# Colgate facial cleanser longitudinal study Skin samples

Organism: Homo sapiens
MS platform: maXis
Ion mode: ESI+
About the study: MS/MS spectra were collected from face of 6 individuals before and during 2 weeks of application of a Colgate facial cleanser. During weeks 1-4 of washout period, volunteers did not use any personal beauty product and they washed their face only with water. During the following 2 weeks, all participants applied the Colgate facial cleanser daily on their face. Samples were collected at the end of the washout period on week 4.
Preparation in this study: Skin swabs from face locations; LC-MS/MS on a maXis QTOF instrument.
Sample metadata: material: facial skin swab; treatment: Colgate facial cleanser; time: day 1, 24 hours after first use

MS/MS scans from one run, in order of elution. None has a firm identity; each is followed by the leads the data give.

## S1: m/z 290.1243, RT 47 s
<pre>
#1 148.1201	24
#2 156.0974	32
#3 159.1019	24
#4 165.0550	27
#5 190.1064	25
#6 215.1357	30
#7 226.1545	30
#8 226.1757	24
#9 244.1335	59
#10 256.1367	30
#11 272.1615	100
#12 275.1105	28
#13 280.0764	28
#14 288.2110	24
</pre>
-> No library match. No confident formula. Losses from the precursor: H2S to 256.1367.

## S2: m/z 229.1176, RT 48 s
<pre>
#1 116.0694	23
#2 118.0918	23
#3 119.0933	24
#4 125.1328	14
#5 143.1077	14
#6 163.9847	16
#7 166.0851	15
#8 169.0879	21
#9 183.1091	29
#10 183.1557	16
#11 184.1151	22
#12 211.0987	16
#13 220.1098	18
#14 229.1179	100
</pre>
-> Tentative composition C10H17N2O4+. A better scan would help confirm this.

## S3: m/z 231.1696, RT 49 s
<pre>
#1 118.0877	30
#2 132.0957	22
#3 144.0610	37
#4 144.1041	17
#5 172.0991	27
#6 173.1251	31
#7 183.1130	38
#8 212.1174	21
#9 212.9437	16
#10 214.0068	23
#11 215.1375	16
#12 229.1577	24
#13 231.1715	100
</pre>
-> Tentative composition C11H23N2O3+. A better scan would help confirm this.

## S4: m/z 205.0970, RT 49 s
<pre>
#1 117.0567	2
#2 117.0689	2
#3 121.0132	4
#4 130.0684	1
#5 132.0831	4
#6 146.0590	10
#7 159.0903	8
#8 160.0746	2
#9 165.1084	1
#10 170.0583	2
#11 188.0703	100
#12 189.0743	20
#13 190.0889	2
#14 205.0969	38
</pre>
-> [M+H]+ of C11H12N2O2, probably Tryptophan, NC(Cc1c[nH]c2ccccc12)C(=O)O. (p = 0.81).
Fragment ions: 205.0969 = C11H13N2O2+ precursor; 188.0703 = C11H10NO2+ loss of NH3; 159.0903 = C10H11N2+ tryptophan immonium; 146.0590 = C9H8NO+ loss of C2H5NO
Candidates for C11H12N2O2 [M+H]+, with the chance of each: Tryptophan, NC(Cc1c[nH]c2ccccc12)C(=O)O (0.81); none of these (0.19)

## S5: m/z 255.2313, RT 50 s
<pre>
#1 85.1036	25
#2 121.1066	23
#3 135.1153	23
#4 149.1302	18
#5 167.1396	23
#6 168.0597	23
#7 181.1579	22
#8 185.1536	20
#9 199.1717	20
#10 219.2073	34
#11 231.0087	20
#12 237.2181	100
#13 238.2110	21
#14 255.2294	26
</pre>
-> The ion is C16H31O2+.

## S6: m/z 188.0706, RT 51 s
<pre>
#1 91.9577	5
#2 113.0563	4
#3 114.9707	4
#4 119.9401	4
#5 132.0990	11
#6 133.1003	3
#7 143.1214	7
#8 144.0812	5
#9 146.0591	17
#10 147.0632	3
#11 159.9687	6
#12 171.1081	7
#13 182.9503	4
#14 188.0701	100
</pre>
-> Tentative composition C11H10NO2+.

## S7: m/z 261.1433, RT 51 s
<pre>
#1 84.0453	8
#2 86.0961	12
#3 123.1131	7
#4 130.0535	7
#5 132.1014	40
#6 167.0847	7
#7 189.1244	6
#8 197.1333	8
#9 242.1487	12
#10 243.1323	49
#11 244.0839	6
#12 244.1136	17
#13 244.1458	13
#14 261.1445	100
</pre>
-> Ion C11H21N2O5+, likely [M+H]+ of C11H20N2O5; structure open. (p = 0.89).
Fragment ions: 261.1445 = C11H21N2O5+ precursor; 243.1323 = C11H19N2O4+ loss of H2O; 189.1244 = C8H17N2O3+ loss of C3H4O2; 132.1014 = C6H14NO2+; 86.0961 = C5H12N+; 84.0453 = C4H6NO+
Candidates for C11H20N2O5 [M+H]+, with the chance of each: gamma-Glutamylleucine, CC(C)CC(NC(=O)CCC(N)C(=O)O)C(=O)O (0.18); 6-[[(4S)-4-amino-4-carboxybutanoyl]amino]hexanoic acid, NC(CCC(=O)NCCCCCC(=O)O)C(=O)O (0.07); gamma-Glu-Ile, CCC(C)C(NC(=O)CCC(N)C(=O)O)C(=O)O (0.06); 2-[[(4S)-4-amino-4-carboxybutanoyl]amino]hexanoic acid, CCCCC(NC(=O)CCC(N)C(=O)O)C(=O)O (0.03); none of these (0.66)

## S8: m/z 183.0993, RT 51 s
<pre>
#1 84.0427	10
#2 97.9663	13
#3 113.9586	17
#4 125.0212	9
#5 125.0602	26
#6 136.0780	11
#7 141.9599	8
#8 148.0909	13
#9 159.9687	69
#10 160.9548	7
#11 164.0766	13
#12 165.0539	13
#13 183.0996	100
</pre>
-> Likely inorganic or metal-containing ion. A better scan would help confirm this. (p = 0.77)
